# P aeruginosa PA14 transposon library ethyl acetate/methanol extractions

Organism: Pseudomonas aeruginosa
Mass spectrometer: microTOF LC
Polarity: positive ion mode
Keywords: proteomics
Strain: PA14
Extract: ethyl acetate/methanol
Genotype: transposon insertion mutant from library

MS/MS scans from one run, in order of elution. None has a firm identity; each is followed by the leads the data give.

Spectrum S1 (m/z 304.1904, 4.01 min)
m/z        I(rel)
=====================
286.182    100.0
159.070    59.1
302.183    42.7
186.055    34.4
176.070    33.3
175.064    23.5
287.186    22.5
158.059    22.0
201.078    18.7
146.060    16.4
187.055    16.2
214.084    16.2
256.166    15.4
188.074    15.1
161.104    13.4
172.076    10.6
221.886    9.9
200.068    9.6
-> Tentative composition C18H26NO3+. This scan alone may not settle the call. Estimated probability 0.84.
Annotated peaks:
- m/z 286.182 C18H24NO2+ (H2O lost)
- m/z 176.070 C10H10NO2+
- m/z 172.076 C11H10NO+
- m/z 158.059 C10H8NO+
- m/z 146.060 C9H8NO+

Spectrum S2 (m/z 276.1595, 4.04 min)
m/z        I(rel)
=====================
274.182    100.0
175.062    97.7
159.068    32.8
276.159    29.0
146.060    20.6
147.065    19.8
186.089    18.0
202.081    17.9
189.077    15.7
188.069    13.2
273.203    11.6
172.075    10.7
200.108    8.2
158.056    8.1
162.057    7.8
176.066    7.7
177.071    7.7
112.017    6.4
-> Likely formula C16H21NO3 ([M+H]+, ion C16H22NO3+). This scan alone may not settle the call. Estimated probability 0.83.
Annotated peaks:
- m/z 276.159 C16H22NO3+ (precursor)
- m/z 200.108 C13H14NO+ (C3H8O2 lost)
- m/z 188.069 C11H10NO2+ (C5H12O lost)
- m/z 186.089 C12H12NO+ (C4H10O2 lost)
- m/z 177.071 C14H9+ (C2H13NO3 lost)
- m/z 172.075 C11H10NO+
- m/z 162.057 C9H8NO2+
- m/z 146.060 C9H8NO+
Structure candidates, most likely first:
- 2-heptyl-1,3-dihydroxyquinolin-4-one, CCCCCCCc1c(O)c(=O)c2ccccc2n1O as [M+H]+: 0.13
- 1-hydroxy-2-(7-hydroxyheptyl)quinolin-1-ium-4-ol, OCCCCCCCc1cc(O)c2ccccc2[n+]1O as [M+H]+: 0.10
- 3-hydroxy-2-(7-hydroxyheptyl)-1H-quinolin-4-one, OCCCCCCCc1nc2ccccc2c(O)c1O as [M+H]+ (in silico): 0.09
- none of these: 0.68

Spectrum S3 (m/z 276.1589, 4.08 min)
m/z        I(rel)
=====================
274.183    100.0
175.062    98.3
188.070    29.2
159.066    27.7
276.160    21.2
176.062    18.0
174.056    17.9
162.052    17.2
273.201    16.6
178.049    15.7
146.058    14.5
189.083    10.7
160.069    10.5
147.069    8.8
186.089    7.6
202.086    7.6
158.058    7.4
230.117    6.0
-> The ion is C16H22NO3+. Estimated probability 0.99.
Annotated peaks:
- m/z 276.160 C16H22NO3+ (precursor)
- m/z 230.117 C14H16NO2+ (C2H6O lost)
- m/z 202.086 C12H12NO2+ (C4H10O lost)
- m/z 188.070 C11H10NO2+ (C5H12O lost)
- m/z 178.049 C9H8NO3+ (C7H14 lost)
- m/z 174.056 C10H8NO2+
- m/z 146.058 C9H8NO+
Structure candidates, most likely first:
- 1-hydroxy-2-(7-hydroxyheptyl)quinolin-1-ium-4-ol, OCCCCCCCc1cc(O)c2ccccc2[n+]1O as [M+H]+: 0.30
- 2-heptyl-1,3-dihydroxyquinolin-4-one, CCCCCCCc1c(O)c(=O)c2ccccc2n1O as [M+H]+: 0.12
- 3-hydroxy-2-(7-hydroxyheptyl)-1H-quinolin-4-one, OCCCCCCCc1nc2ccccc2c(O)c1O as [M+H]+ (in silico): 0.06
- none of these: 0.52

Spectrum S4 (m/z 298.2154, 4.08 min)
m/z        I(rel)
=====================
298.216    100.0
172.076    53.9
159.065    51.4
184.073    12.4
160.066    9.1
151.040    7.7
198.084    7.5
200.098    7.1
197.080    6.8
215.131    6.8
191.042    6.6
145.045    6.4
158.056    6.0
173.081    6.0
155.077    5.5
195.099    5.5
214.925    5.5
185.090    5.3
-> Likely formula C20H27NO ([M+H]+, ion C20H28NO+).

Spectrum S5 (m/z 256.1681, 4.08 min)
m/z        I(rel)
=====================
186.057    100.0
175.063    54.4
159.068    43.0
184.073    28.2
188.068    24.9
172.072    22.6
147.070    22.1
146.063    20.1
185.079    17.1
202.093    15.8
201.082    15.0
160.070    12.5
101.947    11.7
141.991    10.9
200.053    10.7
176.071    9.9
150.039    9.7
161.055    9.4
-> Tentative composition C17H22NO+. This scan alone may not settle the call. Some main peaks are unassigned, so the spectrum may be mixed.

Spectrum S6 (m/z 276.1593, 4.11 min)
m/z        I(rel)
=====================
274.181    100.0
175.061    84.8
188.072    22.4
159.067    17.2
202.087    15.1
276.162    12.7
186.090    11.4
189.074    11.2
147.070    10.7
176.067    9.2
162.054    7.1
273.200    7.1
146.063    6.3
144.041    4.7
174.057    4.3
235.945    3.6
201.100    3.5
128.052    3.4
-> Likely formula C16H21NO3 ([M+H]+, ion C16H22NO3+). Estimated probability 0.87.
Annotated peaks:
- m/z 276.162 C16H22NO3+ (precursor)
- m/z 202.087 C12H12NO2+ (C4H10O lost)
- m/z 188.072 C11H10NO2+ (C5H12O lost)
- m/z 186.090 C12H12NO+ (C4H10O2 lost)
- m/z 174.057 C10H8NO2+
- m/z 162.054 C9H8NO2+
Structure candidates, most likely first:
- 2-heptyl-1,3-dihydroxyquinolin-4-one, CCCCCCCc1c(O)c(=O)c2ccccc2n1O as [M+H]+: 0.14
- 1-hydroxy-2-(7-hydroxyheptyl)quinolin-1-ium-4-ol, OCCCCCCCc1cc(O)c2ccccc2[n+]1O as [M+H]+: 0.11
- 3-hydroxy-2-(7-hydroxyheptyl)-1H-quinolin-4-one, OCCCCCCCc1nc2ccccc2c(O)c1O as [M+H]+ (in silico): 0.11
- none of these: 0.64

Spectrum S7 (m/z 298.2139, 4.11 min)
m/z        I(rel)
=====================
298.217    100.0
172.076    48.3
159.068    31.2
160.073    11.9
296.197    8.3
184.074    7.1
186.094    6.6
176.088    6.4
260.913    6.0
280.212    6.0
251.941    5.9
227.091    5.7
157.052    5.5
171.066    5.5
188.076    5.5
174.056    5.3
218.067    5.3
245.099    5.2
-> Likely formula C20H27NO ([M+H]+, ion C20H28NO+). Estimated probability 0.77.
Annotated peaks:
- m/z 298.217 C20H28NO+ (precursor)
- m/z 184.074 C12H10NO+
- m/z 172.076 C11H10NO+
Structure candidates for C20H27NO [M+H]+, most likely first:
- 2-[(Z)-undec-4-enyl]-1H-quinolin-4-one, CCCCCCC=CCCCc1cc(=O)c2ccccc2[nH]1: 0.16
- 2-undec-3-enyl-1H-quinolin-4-one, CCCCCCCC=CCCc1cc(=O)c2ccccc2[nH]1: 0.06
- none of these: 0.78

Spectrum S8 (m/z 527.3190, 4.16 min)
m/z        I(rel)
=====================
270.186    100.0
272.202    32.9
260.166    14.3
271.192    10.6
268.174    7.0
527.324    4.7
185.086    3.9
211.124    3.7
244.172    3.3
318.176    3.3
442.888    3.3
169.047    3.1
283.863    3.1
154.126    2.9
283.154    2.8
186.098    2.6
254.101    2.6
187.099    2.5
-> Tentative composition C26H48NaO9+. Some main peaks are unassigned, so the spectrum may be mixed.

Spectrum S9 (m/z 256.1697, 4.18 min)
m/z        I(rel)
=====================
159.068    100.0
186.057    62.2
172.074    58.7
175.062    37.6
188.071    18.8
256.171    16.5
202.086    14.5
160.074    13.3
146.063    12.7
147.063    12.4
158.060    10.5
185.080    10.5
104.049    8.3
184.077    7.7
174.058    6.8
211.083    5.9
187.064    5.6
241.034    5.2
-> The ion is C17H22NO+. Possibly formed in the source.

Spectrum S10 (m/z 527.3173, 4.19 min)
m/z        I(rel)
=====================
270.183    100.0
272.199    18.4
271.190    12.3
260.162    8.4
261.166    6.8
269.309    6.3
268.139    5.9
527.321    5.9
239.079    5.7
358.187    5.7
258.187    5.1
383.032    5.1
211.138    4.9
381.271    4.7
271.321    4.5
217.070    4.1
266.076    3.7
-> [M+Na]+ of C26H48O9; a weak lead is Rha-C10-C10, CCCCCCCC(CC(=O)O)OC(=O)CC(CCCCCCC)OC1OC(C)C(O)C(O)C1O or something close to it. Estimated probability 0.56.
Annotated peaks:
- m/z 527.321 C26H48NaO9+ (precursor)
- m/z 261.166 C20H21+
- m/z 239.079 C8H15O8+
Structure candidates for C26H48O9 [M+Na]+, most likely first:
- Rha-C10-C10, CCCCCCCC(CC(=O)O)OC(=O)CC(CCCCCCC)OC1OC(C)C(O)C(O)C1O: 0.56
- none of these: 0.44

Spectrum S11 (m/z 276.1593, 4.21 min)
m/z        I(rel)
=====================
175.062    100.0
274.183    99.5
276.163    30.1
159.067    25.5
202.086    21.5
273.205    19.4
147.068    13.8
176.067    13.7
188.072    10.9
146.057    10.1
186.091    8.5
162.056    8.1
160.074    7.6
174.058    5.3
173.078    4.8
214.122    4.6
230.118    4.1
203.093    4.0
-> Likely formula C16H21NO3 ([M+H]+, ion C16H22NO3+). Estimated probability 0.88.
Annotated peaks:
- m/z 230.118 C14H16NO2+ (C2H6O lost)
- m/z 214.122 C14H16NO+ (C2H6O2 lost)
- m/z 202.086 C12H12NO2+ (C4H10O lost)
- m/z 188.072 C11H10NO2+ (C5H12O lost)
- m/z 186.091 C12H12NO+ (C4H10O2 lost)
- m/z 162.056 C9H8NO2+
- m/z 160.074 C10H10NO+
Structure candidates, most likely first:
- 2-heptyl-1,3-dihydroxyquinolin-4-one, CCCCCCCc1c(O)c(=O)c2ccccc2n1O as [M+H]+: 0.14
- 1-hydroxy-2-(7-hydroxyheptyl)quinolin-1-ium-4-ol, OCCCCCCCc1cc(O)c2ccccc2[n+]1O as [M+H]+: 0.11
- 3-hydroxy-2-(7-hydroxyheptyl)-1H-quinolin-4-one, OCCCCCCCc1nc2ccccc2c(O)c1O as [M+H]+ (in silico): 0.11
- none of these: 0.64

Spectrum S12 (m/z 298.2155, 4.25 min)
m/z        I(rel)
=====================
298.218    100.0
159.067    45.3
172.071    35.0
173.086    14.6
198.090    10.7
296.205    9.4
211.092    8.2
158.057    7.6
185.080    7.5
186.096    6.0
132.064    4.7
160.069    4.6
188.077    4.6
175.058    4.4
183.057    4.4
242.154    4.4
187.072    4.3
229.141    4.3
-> Tentative composition C20H28NO+. This scan alone may not settle the call.

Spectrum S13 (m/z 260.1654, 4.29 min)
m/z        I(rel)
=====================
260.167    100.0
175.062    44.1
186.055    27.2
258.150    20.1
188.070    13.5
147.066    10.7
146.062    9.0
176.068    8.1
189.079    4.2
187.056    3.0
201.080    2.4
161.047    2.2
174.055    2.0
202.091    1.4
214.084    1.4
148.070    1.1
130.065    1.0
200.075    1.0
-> Likely formula C16H21NO2 ([M+H]+, ion C16H22NO2+).

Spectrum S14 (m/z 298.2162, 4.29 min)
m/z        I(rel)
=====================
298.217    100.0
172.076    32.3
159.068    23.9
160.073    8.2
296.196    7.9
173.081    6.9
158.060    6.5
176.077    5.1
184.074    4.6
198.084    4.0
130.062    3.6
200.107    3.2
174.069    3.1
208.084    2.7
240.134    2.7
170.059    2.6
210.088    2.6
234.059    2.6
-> Tentative composition C20H28NO+. This scan alone may not settle the call. Estimated probability 0.79.
Annotated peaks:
- m/z 298.217 C20H28NO+ (precursor)
- m/z 200.107 C13H14NO+ (C7H14 lost)
- m/z 184.074 C12H10NO+
- m/z 172.076 C11H10NO+
- m/z 170.059 C11H8NO+
- m/z 158.060 C10H8NO+

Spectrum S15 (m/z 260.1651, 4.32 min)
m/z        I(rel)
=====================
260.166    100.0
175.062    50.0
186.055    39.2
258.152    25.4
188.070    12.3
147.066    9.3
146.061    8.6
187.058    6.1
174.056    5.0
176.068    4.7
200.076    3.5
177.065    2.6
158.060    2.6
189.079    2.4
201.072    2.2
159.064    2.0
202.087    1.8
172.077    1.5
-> Likely formula C16H21NO2 ([M+H]+, ion C16H22NO2+). Estimated probability 0.76.
Annotated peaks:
- m/z 260.166 C16H22NO2+ (precursor)
- m/z 188.070 C11H10NO2+ (C5H12 lost)
- m/z 174.056 C10H8NO2+ (C6H14 lost)
- m/z 158.060 C10H8NO+
- m/z 146.061 C9H8NO+
Structure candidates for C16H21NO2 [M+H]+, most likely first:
- 2-heptyl-3-hydroxy-4(1H)-Quinolone, CCCCCCCc1nc2ccccc2c(O)c1O: 0.37
- none of these: 0.63

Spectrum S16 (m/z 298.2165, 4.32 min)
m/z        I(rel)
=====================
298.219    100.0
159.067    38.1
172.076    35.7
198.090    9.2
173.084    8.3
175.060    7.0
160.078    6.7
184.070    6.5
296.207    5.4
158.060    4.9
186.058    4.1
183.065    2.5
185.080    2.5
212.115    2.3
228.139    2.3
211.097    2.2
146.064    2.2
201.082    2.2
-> [M+H]+ of C20H27NO; a weak lead is CCCCCCCCC=CCc1cc(=O)c2ccccc2[nH]1 or something close to it. Estimated probability 0.64.
Annotated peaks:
- m/z 298.219 C20H28NO+ (precursor)
- m/z 228.139 C15H18NO+ (C5H10 lost)
- m/z 198.090 C13H12NO+
- m/z 172.076 C11H10NO+
- m/z 158.060 C10H8NO+
Structure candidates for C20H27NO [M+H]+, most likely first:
- CCCCCCCCC=CCc1cc(=O)c2ccccc2[nH]1: 0.50
- 2-[(E)-dec-1-enyl]-1-methylquinolin-4-one, CCCCCCCCC=Cc1cc(=O)c2ccccc2n1C: 0.06
- 2-octyl-1-prop-1-enylquinolin-4-one, CC=Cn1c(CCCCCCCC)cc(=O)c2ccccc21: 0.04
- none of these: 0.40

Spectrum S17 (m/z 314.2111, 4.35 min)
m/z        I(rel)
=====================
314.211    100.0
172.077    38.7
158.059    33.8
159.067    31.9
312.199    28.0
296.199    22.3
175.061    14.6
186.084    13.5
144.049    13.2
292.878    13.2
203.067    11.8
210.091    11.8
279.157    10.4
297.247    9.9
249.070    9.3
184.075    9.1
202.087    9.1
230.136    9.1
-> Likely formula C20H27NO2 ([M+H]+, ion C20H28NO2+).

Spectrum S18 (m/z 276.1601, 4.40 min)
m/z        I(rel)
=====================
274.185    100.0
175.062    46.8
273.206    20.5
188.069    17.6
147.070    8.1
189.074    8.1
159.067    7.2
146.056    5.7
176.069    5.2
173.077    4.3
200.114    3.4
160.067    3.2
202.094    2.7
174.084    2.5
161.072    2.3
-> Likely formula C16H21NO3 ([M+H]+, ion C16H22NO3+). Some main peaks are unassigned, so the spectrum may be mixed.

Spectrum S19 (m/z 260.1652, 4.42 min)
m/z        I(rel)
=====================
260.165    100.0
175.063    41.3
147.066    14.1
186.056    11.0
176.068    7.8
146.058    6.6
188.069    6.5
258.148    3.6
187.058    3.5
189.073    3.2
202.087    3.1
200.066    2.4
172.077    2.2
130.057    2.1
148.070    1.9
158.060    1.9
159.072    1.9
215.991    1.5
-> Likely formula C16H21NO2 ([M+H]+, ion C16H22NO2+). Estimated probability 0.76.
Annotated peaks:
- m/z 260.165 C16H22NO2+ (precursor)
- m/z 202.087 C12H12NO2+ (C4H10 lost)
- m/z 188.069 C11H10NO2+ (C5H12 lost)
- m/z 172.077 C11H10NO+ (C5H12O lost)
- m/z 158.060 C10H8NO+
- m/z 146.058 C9H8NO+
Structure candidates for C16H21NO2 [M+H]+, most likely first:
- 2-heptyl-3-hydroxy-4(1H)-Quinolone, CCCCCCCc1nc2ccccc2c(O)c1O: 0.38
- none of these: 0.62

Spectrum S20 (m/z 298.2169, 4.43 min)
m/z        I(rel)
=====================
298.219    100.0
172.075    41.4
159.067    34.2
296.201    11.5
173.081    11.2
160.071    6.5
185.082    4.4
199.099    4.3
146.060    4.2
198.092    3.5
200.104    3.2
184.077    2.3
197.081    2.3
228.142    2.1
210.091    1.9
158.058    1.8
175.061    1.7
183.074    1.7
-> [M+H]+ of C20H27NO; a weak lead is CCCCCCCCC=CCc1cc(=O)c2ccccc2[nH]1 or something close to it. Estimated probability 0.51.
Annotated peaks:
- m/z 298.219 C20H28NO+ (precursor)
- m/z 198.092 C13H12NO+
- m/z 184.077 C12H10NO+
- m/z 172.075 C11H10NO+
- m/z 158.058 C10H8NO+
- m/z 146.060 C9H8NO+
Structure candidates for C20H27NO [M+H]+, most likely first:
- CCCCCCCCC=CCc1cc(=O)c2ccccc2[nH]1: 0.51
- 2-[(E)-dec-1-enyl]-1-methylquinolin-4-one, CCCCCCCCC=Cc1cc(=O)c2ccccc2n1C: 0.06
- 2-octyl-1-prop-1-enylquinolin-4-one, CC=Cn1c(CCCCCCCC)cc(=O)c2ccccc21: 0.04
- none of these: 0.39

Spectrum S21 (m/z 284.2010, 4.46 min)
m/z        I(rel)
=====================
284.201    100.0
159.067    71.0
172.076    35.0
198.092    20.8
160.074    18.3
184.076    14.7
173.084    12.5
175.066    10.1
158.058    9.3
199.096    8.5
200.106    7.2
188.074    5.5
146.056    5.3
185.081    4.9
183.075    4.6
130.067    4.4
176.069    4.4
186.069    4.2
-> Likely formula C19H25NO ([M+H]+, ion C19H26NO+). Estimated probability 0.85.
Annotated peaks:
- m/z 284.201 C19H26NO+ (precursor)
- m/z 200.106 C13H14NO+ (C6H12 lost)
- m/z 198.092 C13H12NO+ (C6H14 lost)
- m/z 184.076 C12H10NO+
- m/z 172.076 C11H10NO+
- m/z 160.074 C10H10NO+
- m/z 158.058 C10H8NO+
Structure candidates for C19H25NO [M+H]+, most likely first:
- CCCCCCCCC=Cc1cc(=O)c2ccccc2[nH]1 (in silico): 0.13
- 3-methyl-2-[(E)-non-1-enyl]-1H-quinolin-4-one, CCCCCCCC=Cc1[nH]c2ccccc2c(=O)c1C: 0.03
- none of these: 0.84

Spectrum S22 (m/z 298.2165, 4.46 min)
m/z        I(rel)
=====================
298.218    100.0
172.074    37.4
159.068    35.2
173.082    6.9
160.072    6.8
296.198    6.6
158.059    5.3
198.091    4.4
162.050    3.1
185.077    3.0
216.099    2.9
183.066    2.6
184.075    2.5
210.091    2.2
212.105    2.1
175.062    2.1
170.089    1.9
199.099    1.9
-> [M+H]+ of C20H27NO; a weak lead is CCCCCCCCC=CCc1cc(=O)c2ccccc2[nH]1 or something close to it. Estimated probability 0.51.
Annotated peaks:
- m/z 298.218 C20H28NO+ (precursor)
- m/z 212.105 C14H14NO+ (C6H14 lost)
- m/z 198.091 C13H12NO+
- m/z 184.075 C12H10NO+
- m/z 172.074 C11H10NO+
- m/z 158.059 C10H8NO+
Structure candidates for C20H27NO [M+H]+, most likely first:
- CCCCCCCCC=CCc1cc(=O)c2ccccc2[nH]1: 0.51
- 2-[(E)-dec-1-enyl]-1-methylquinolin-4-one, CCCCCCCCC=Cc1cc(=O)c2ccccc2n1C: 0.06
- 2-octyl-1-prop-1-enylquinolin-4-one, CC=Cn1c(CCCCCCCC)cc(=O)c2ccccc21: 0.04
- none of these: 0.39

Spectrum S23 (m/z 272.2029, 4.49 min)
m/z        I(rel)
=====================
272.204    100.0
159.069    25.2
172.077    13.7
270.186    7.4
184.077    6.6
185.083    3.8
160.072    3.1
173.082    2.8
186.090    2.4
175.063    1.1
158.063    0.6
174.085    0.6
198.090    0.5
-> [M+H]+ of C18H25NO; best candidate, uncertain: 2-Nonylquinolin-4(1h)-One, CCCCCCCCCc1cc(=O)c2ccccc2[nH]1. Estimated probability 0.65.
Annotated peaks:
- m/z 272.204 C18H26NO+ (precursor)
- m/z 186.090 C12H12NO+ (C6H14 lost)
- m/z 172.077 C11H10NO+
Structure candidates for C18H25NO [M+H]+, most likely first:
- 2-Nonylquinolin-4(1h)-One, CCCCCCCCCc1cc(=O)c2ccccc2[nH]1: 0.65
- 3-methyl-2-octyl-1H-quinolin-4-one, CCCCCCCCc1[nH]c2ccccc2c(=O)c1C: 0.04
- none of these: 0.31

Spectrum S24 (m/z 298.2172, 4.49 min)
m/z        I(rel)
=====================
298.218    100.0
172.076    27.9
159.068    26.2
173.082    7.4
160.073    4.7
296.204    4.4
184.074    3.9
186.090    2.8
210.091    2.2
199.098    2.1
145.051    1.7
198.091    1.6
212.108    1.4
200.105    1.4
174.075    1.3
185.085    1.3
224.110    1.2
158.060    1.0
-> [M+H]+ of C20H27NO; a weak lead is CCCCCCCCC=CCc1cc(=O)c2ccccc2[nH]1 or something close to it. Class: Quinolines and derivatives. Estimated probability 0.52.
Annotated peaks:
- m/z 298.218 C20H28NO+ (precursor)
- m/z 212.108 C14H14NO+ (C6H14 lost)
- m/z 200.105 C13H14NO+ (C7H14 lost)
- m/z 198.091 C13H12NO+
- m/z 186.090 C12H12NO+
- m/z 184.074 C12H10NO+
- m/z 172.076 C11H10NO+
Structure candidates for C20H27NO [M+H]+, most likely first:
- CCCCCCCCC=CCc1cc(=O)c2ccccc2[nH]1: 0.52
- 2-[(E)-dec-1-enyl]-1-methylquinolin-4-one, CCCCCCCCC=Cc1cc(=O)c2ccccc2n1C: 0.06
- 2-octyl-1-prop-1-enylquinolin-4-one, CC=Cn1c(CCCCCCCC)cc(=O)c2ccccc21: 0.04
- none of these: 0.38

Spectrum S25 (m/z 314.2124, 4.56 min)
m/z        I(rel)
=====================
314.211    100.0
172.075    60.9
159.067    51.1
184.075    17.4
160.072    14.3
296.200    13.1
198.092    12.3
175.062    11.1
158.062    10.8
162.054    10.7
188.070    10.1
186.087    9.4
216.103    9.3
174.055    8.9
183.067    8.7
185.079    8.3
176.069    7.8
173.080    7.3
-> Likely formula C20H27NO2 ([M+H]+, ion C20H28NO2+). Estimated probability 0.76.
Annotated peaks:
- m/z 314.211 C20H28NO2+ (precursor)
- m/z 296.200 C20H26NO+ (H2O lost)
- m/z 216.103 C13H14NO2+ (C7H14 lost)
- m/z 198.092 C13H12NO+
- m/z 188.070 C11H10NO2+
- m/z 184.075 C12H10NO+
- m/z 176.069 C10H10NO2+
- m/z 174.055 C10H8NO2+
- m/z 172.075 C11H10NO+
- m/z 162.054 C9H8NO2+
- m/z 158.062 C10H8NO+
